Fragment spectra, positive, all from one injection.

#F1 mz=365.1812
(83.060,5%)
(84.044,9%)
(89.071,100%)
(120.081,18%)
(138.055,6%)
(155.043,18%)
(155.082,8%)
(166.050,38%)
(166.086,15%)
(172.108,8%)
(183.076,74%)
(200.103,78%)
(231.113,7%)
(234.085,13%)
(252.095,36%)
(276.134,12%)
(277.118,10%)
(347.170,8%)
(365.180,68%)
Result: C17H25N4O5+; most likely C17H24N4O5 as [M+H]+. No structure assigned. Eluted at 88 s.
Candidates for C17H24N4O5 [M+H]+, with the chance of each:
Ala-Gln-Phe, CC(N)C(=O)NC(CCC(N)=O)C(=O)NC(Cc1ccccc1)C(=O)O (0.49)
other (0.51)
Peaks:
365.180 C17H25N4O5+ precursor
347.170 C17H23N4O4+ (H2O lost)
277.118 C14H17N2O4+ (C3H8N2O lost)
276.134 C14H18N3O3+ (C3H7NO2 lost)
231.113 C13H15N2O2+ (C4H10N2O3 lost)
200.103 C8H14N3O3+ (C9H11NO2 lost)
183.076 C8H11N2O3+ (C9H14N2O2 lost)
172.108 C7H14N3O2+ (C10H11NO3 lost)
166.086 C9H12NO2+ (C8H13N3O3 lost)
166.050 C8H8NO3+ (C9H17N3O2 lost)
155.082 C7H11N2O2+
138.055 C7H8NO2+
120.081 C8H10N+
89.071 C3H9N2O+
84.044 C4H6NO+
83.060 C4H7N2+

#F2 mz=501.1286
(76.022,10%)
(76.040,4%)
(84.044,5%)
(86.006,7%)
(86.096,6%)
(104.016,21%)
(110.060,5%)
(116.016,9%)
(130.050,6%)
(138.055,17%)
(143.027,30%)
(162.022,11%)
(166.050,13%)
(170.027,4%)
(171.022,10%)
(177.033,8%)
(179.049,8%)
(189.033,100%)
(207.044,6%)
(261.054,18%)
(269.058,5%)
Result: Ion formula probably C19H25N4O10S+. Eluted at 87 s.
Peaks:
170.027 C7H8NO2S+
166.050 C8H8NO3+
162.022 C5H8NO3S+
143.027 C5H7N2OS+
138.055 C7H8NO2+
130.050 C5H8NO3+
116.016 C4H6NOS+
110.060 C6H8NO+
104.016 C3H6NOS+
86.096 C5H12N+
86.006 C3H4NS+
84.044 C4H6NO+
76.040 C2H6NO2+
76.022 C2H6NS+

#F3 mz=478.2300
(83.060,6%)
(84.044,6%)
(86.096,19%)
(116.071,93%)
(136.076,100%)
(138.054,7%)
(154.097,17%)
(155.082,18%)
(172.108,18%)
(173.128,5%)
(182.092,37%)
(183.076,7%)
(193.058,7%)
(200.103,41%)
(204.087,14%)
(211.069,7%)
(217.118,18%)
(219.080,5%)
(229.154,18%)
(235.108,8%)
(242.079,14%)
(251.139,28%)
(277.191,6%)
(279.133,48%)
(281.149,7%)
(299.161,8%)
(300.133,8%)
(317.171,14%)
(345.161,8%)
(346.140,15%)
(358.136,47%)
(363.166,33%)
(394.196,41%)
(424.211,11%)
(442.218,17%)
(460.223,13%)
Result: Ion formula probably C22H32N5O7+. Eluted at 92 s.
Candidates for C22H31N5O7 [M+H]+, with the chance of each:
CC(NC(=O)C(N)CCC(N)=O)C(=O)NC(Cc1ccc(O)cc1)C(=O)N1CCCC1C(=O)O (in silico) (0.04)
CC(NC(=O)C(CCC(N)=O)NC(=O)C(N)Cc1ccc(O)cc1)C(=O)N1CCCC1C(=O)O (in silico) (0.04)
CC(N)C(=O)NC(CCC(N)=O)C(=O)NC(Cc1ccc(O)cc1)C(=O)N1CCCC1C(=O)O (in silico) (0.03)
other (0.89)
Peaks:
394.196 C19H28N3O6+ (C3H4N2O lost)
363.166 C17H23N4O5+ (C5H9NO2 lost)
358.136 C13H20N5O7+ (C9H12 lost)
346.140 C17H20N3O5+ (C5H12N2O2 lost)
317.171 C14H25N2O6+ (C8H7N3O lost)
299.161 C14H23N2O5+ (C8H9N3O2 lost)
281.149 C14H21N2O4+ (C8H11N3O3 lost)
279.133 C14H19N2O4+ (C8H13N3O3 lost)
277.191 C16H25N2O2+
251.139 C13H19N2O3+
235.108 C12H15N2O3+
219.080 C16H11O+
217.118 C9H17N2O4+
204.087 C8H14NO5+
200.103 C8H14N3O3+
183.076 C8H11N2O3+
182.092 C8H12N3O2+
173.128 C8H17N2O2+
172.108 C7H14N3O2+
155.082 C7H11N2O2+
154.097 C7H12N3O+
138.054 C7H8NO2+
136.076 C8H10NO+
116.071 C5H10NO2+
86.096 C5H12N+
84.044 C4H6NO+
83.060 C4H7N2+

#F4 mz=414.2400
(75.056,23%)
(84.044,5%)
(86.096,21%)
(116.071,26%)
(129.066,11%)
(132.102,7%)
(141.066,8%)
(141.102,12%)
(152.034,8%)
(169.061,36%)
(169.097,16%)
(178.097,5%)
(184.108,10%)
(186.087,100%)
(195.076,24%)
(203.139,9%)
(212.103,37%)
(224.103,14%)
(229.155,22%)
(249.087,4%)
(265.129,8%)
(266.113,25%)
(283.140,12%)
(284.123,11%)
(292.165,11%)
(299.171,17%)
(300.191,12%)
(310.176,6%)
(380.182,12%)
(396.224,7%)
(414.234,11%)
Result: Low-mass fragments fit 169.061 C7H9N2O3+, 141.066 C6H9N2O2+, 132.102 C6H14NO2+, 129.066 C5H9N2O2+, 116.071 C5H10NO2+, 86.096 C5H12N+, 75.056 C2H7N2O+. Often a marker: 86.096 (leucine or isoleucine immonium); isomers are possible. Tentative formulas, best first: C20H36N3O4S+, score 0.25; C23H32N3O4+, score 0.19. Eluted at 100 s.

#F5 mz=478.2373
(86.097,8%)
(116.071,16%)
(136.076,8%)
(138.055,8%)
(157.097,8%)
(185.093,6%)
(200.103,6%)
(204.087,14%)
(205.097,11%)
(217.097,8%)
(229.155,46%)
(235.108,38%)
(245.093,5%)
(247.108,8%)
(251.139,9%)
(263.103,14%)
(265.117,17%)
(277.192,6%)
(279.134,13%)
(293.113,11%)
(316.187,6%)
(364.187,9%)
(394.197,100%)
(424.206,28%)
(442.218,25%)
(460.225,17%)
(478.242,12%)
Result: Ion formula probably C20H36N3O10+. Eluted at 89 s.
Candidates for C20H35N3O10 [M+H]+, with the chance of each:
CC(C)CC(NC(=O)C1CCCN1C(=O)C(CO)NCC(=O)C(O)C(O)C(O)CO)C(=O)O (in silico) (0.06)
CCC(C)C(NC(=O)C1CCCN1C(=O)C(CO)NCC(=O)C(O)C(O)C(O)CO)C(=O)O (in silico) (0.04)
other (0.90)
Peaks:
478.242 C20H36N3O10+ precursor
442.218 C20H32N3O8+ (2 H2O lost)
424.206 C20H30N3O7+ (3 H2O lost)
394.197 C19H28N3O6+ (CH8O4 lost)
364.187 C18H26N3O5+ (C2H10O5 lost)
316.187 C14H26N3O5+ (C6H10O5 lost)
277.192 C16H25N2O2+
251.139 C13H19N2O3+
247.108 C13H15N2O3+
245.093 C13H13N2O3+
235.108 C12H15N2O3+
229.155 C11H21N2O3+
217.097 C12H13N2O2+
205.097 C11H13N2O2+
204.087 C8H14NO5+
200.103 C8H14N3O3+
185.093 C8H13N2O3+
157.097 C7H13N2O2+
138.055 C7H8NO2+
136.076 C8H10NO+
116.071 C5H10NO2+
86.097 C5H12N+

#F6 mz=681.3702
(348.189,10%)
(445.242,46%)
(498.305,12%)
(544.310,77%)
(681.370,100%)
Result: Ion formula probably C32H50N8NaO7+. Eluted at 93 s.
Candidates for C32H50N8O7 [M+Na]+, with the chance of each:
CCC(C)C(N)C(=O)N1CCCC1C(=O)N1CCCC1C(=O)N1CCCC1C(=O)NC(C(=O)NC(Cc1cnc[nH]1)C(=O)O)C(C)C (in silico) (0.08)
CC(C)CC(N)C(=O)N1CCCC1C(=O)N1CCCC1C(=O)N1CCCC1C(=O)NC(C(=O)NC(Cc1cnc[nH]1)C(=O)O)C(C)C (in silico) (0.06)
other (0.86)

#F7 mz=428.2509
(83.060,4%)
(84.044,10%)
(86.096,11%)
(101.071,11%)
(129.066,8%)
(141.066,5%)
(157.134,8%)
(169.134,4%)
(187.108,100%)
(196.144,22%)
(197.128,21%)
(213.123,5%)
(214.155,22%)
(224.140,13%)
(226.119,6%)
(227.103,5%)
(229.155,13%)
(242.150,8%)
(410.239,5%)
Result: C19H34N5O6+; most likely C19H33N5O6 as [M+H]+. No structure assigned. Eluted at 86 s.
Peaks:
410.239 C19H32N5O5+ (H2O lost)
242.150 C11H20N3O3+ (C8H14N2O3 lost)
229.155 C11H21N2O3+ (C8H13N3O3 lost)
227.103 C10H15N2O4+
226.119 C10H16N3O3+
224.140 C11H18N3O2+
214.155 C10H20N3O2+
213.123 C10H17N2O3+
197.128 C10H17N2O2+
196.144 C10H18N3O+
187.108 C8H15N2O3+
169.134 C9H17N2O+
157.134 C8H17N2O+
141.066 C6H9N2O2+
129.066 C5H9N2O2+
101.071 C4H9N2O+
86.096 C5H12N+
84.044 C4H6NO+
83.060 C4H7N2+

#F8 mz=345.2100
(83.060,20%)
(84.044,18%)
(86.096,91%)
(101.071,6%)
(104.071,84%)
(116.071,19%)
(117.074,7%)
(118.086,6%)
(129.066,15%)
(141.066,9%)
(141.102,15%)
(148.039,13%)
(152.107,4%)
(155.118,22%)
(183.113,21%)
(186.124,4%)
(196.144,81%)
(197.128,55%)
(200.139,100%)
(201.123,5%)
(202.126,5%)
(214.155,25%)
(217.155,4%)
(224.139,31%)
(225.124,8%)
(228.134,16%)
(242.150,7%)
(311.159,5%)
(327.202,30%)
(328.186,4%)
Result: Low-mass fragments fit 141.066 C6H9N2O2+, 129.066 C5H9N2O2+, 118.086 C5H12NO2+, 116.071 C5H10NO2+, 104.071 C4H10NO2+, 101.071 C4H9N2O+, 86.096 C5H12N+, 84.044 C4H6NO+, 83.060 C4H7N2+. Often a marker: 86.096 (leucine or isoleucine immonium), 84.044 (glutamate or glutamine fragment); isomers are possible. Eluted at 100 s.

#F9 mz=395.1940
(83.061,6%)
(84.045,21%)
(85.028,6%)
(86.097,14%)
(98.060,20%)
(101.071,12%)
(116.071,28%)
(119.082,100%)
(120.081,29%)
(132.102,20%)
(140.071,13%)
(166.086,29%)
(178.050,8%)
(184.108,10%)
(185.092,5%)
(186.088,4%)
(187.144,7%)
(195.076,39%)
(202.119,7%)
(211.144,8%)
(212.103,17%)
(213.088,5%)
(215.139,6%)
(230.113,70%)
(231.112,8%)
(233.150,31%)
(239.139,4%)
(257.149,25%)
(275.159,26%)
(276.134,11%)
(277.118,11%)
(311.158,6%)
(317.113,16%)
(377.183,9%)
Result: Likely Thr-Gln-Phe, CC(O)C(N)C(=O)NC(CCC(N)=O)C(=O)NC(Cc1ccccc1)C(=O)O or a close isomer (C18H26N4O6, [M+H]+). Eluted at 90 s.
Candidates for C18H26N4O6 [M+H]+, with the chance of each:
Thr-Gln-Phe, CC(O)C(N)C(=O)NC(CCC(N)=O)C(=O)NC(Cc1ccccc1)C(=O)O (0.72)
other (0.28)
Peaks:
377.183 C18H25N4O5+ (H2O lost)
317.113 C16H17N2O5+ (C2H10N2O lost)
277.118 C14H17N2O4+ (C4H10N2O2 lost)
276.134 C14H18N3O3+ (C4H9NO3 lost)
275.159 C12H23N2O5+ (C6H4N2O lost)
257.149 C12H21N2O4+ (C6H6N2O2 lost)
239.139 C12H19N2O3+ (C6H8N2O3 lost)
233.150 C10H21N2O4+ (C8H6N2O2 lost)
231.112 C13H15N2O2+ (C5H12N2O4 lost)
230.113 C9H16N3O4+ (C9H11NO2 lost)
215.139 C10H19N2O3+ (C8H8N2O3 lost)
213.088 C9H13N2O4+ (C9H14N2O2 lost)
212.103 C9H14N3O3+ (C9H13NO3 lost)
211.144 C11H19N2O2+ (C7H8N2O4 lost)
202.119 C8H16N3O3+ (C10H11NO3 lost)
195.076 C9H11N2O3+
187.144 C9H19N2O2+
186.088 C7H12N3O3+
185.092 C8H13N2O3+
184.108 C8H14N3O2+
178.050 C9H8NO3+
166.086 C9H12NO2+
140.071 C7H10NO2+
132.102 C6H14NO2+
120.081 C8H10N+
119.082 C4H11N2O2+
116.071 C5H10NO2+
101.071 C4H9N2O+
98.060 C5H8NO+
86.097 C5H12N+
85.028 C4H5O2+
84.045 C4H6NO+
83.061 C4H7N2+

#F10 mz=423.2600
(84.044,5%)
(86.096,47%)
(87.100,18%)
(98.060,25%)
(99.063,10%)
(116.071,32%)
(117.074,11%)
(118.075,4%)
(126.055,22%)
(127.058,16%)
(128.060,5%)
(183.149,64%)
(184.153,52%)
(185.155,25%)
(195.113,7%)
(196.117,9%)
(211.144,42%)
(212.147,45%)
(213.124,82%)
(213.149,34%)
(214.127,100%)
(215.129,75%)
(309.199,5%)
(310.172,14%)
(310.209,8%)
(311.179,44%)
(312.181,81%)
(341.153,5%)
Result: Ion formula probably C21H35N4O5+. Eluted at 98 s.
Peaks:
312.181 C16H26NO5+ (C5H9N3 lost)
213.149 C12H21O3+
213.124 C10H17N2O3+
211.144 C11H19N2O2+
195.113 C10H15N2O2+
183.149 C10H19N2O+
126.055 C6H8NO2+
116.071 C5H10NO2+
98.060 C5H8NO+
86.096 C5H12N+
84.044 C4H6NO+

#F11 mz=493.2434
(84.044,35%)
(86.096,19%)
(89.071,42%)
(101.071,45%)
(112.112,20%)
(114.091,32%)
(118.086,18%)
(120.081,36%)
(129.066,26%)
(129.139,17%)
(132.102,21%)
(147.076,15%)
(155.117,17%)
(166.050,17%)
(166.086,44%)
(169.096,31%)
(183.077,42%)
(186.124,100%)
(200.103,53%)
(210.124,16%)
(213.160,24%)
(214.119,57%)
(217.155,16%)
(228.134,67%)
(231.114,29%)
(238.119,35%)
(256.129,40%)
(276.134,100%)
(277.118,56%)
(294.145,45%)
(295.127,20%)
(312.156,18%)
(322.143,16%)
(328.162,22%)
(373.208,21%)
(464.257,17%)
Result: Low-mass fragments fit 147.076 C5H11N2O3+, 132.102 C6H14NO2+, 129.139 C7H17N2+, 129.066 C5H9N2O2+, 120.081 C8H10N+, 118.086 C5H12NO2+, 114.091 C6H12NO+, 112.112 C7H14N+, 101.071 C4H9N2O+, 89.071 C3H9N2O+, 86.096 C5H12N+, 84.044 C4H6NO+. Often a marker: 120.081 (phenylalanine immonium), 86.096 (leucine or isoleucine immonium), 84.044 (glutamate or glutamine fragment); isomers are possible. Eluted at 88 s.

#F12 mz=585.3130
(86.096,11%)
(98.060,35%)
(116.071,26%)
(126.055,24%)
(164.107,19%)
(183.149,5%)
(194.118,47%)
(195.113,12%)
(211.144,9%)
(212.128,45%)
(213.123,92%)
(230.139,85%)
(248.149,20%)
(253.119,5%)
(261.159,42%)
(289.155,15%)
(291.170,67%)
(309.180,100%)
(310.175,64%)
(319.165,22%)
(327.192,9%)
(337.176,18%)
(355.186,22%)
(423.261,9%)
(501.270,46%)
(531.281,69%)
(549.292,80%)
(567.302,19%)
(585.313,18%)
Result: C27H45N4O10+; most likely C27H44N4O10 as [M+H]+. No structure assigned. Eluted at 101 s.
Candidates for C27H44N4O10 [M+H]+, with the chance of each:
CC(C)CC(NCC(=O)C(O)C(O)C(O)CO)C(=O)N1CCCC1C(=O)N1CCCC1C(=O)N1CCCC1C(=O)O (in silico) (0.11)
CCC(C)C(NCC(=O)C(O)C(O)C(O)CO)C(=O)N1CCCC1C(=O)N1CCCC1C(=O)N1CCCC1C(=O)O (in silico) (0.03)
other (0.86)
Peaks:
585.313 C27H45N4O10+ precursor
567.302 C27H43N4O9+ (H2O lost)
549.292 C27H41N4O8+ (2 H2O lost)
531.281 C27H39N4O7+ (3 H2O lost)
355.186 C17H27N2O6+
337.176 C17H25N2O5+
327.192 C16H27N2O5+
319.165 C17H23N2O4+
310.175 C15H24N3O4+
309.180 C16H25N2O4+
291.170 C16H23N2O3+
289.155 C16H21N2O3+
261.159 C15H21N2O2+
253.119 C12H17N2O4+
248.149 C11H22NO5+
230.139 C11H20NO4+
213.123 C10H17N2O3+
212.128 C11H18NO3+
211.144 C11H19N2O2+
195.113 C10H15N2O2+
194.118 C11H16NO2+
183.149 C10H19N2O+
164.107 C10H14NO+
126.055 C6H8NO2+
116.071 C5H10NO2+
98.060 C5H8NO+
86.096 C5H12N+

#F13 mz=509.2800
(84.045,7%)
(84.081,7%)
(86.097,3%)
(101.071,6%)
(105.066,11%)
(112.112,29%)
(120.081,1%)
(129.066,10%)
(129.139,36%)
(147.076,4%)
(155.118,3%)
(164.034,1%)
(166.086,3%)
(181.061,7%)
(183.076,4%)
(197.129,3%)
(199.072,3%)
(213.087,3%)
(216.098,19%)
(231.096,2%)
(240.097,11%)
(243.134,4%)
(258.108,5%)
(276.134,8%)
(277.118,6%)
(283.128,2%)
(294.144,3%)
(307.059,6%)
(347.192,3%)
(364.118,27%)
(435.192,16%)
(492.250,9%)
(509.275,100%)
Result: Low-mass fragments fit 147.076 C5H11N2O3+, 129.139 C7H17N2+, 129.066 C5H9N2O2+, 112.112 C7H14N+, 105.066 C3H9N2O2+, 101.071 C4H9N2O+, 86.097 C5H12N+, 84.081 C5H10N+, 84.045 C4H6NO+. Often a marker: 84.081 (lysine or pipecolate immonium), 84.045 (glutamate or glutamine fragment); isomers are possible. Tentative formulas, best first: C25H41N4O5S+, score 0.38. Eluted at 86 s.

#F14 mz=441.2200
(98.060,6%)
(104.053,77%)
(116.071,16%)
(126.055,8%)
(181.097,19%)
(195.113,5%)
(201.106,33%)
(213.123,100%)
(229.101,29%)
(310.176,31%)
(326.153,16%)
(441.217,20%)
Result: Tentative formulas, best first: C25H33N2O3S+, score 0.79. The first would be C25H32N2O3S as [M+H]+. Assuming C25H33N2O3S+: assigned ions: 326.153 C23H20NO+, 213.123 C10H17N2O3+, 201.106 C9H17N2OS+, 195.113 C10H15N2O2+, 181.097 C9H13N2O2+, 126.055 C6H8NO2+, 116.071 C5H10NO2+, 104.053 C4H10NS+, 98.060 C5H8NO+. Eluted at 85 s.

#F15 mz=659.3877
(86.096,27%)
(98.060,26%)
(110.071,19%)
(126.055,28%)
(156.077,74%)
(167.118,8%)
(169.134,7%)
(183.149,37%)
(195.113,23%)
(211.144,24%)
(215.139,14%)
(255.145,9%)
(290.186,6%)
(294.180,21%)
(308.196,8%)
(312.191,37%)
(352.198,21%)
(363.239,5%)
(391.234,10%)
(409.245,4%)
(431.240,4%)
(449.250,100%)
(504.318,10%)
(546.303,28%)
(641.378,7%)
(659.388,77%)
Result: C32H51N8O7+; most likely C32H50N8O7 as [M+H]+. No structure assigned. Eluted at 93 s.
Candidates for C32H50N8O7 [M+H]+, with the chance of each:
CC(C)CC(N)C(=O)N1CCCC1C(=O)N1CCCC1C(=O)N1CCCC1C(=O)NC(C(=O)NC(Cc1cnc[nH]1)C(=O)O)C(C)C (in silico) (0.08)
CCC(C)C(N)C(=O)N1CCCC1C(=O)N1CCCC1C(=O)N1CCCC1C(=O)NC(C(=O)NC(Cc1cnc[nH]1)C(=O)O)C(C)C (in silico) (0.04)
other (0.88)
Peaks:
659.388 C32H51N8O7+ precursor
641.378 C32H49N8O6+ (H2O lost)
546.303 C26H40N7O6+ (C6H11NO lost)
504.318 C26H42N5O5+ (C6H9N3O2 lost)
449.250 C21H33N6O5+
431.240 C21H31N6O4+
352.198 C16H26N5O4+
312.191 C15H26N3O4+
308.196 C16H26N3O3+
294.180 C15H24N3O3+
290.186 C16H24N3O2+
215.139 C10H19N2O3+
211.144 C11H19N2O2+
195.113 C10H15N2O2+
183.149 C10H19N2O+
169.134 C9H17N2O+
167.118 C9H15N2O+
156.077 C6H10N3O2+
126.055 C6H8NO2+
110.071 C5H8N3+
98.060 C5H8NO+
86.096 C5H12N+

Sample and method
Source: Zea mays
Acquired on: Q-Exactive
Preparation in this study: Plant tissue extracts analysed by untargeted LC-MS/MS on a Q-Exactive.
Run details: material: seed; treatment: uninoculated control; time: time point T2
Study: Corn Time Laps II
Tags: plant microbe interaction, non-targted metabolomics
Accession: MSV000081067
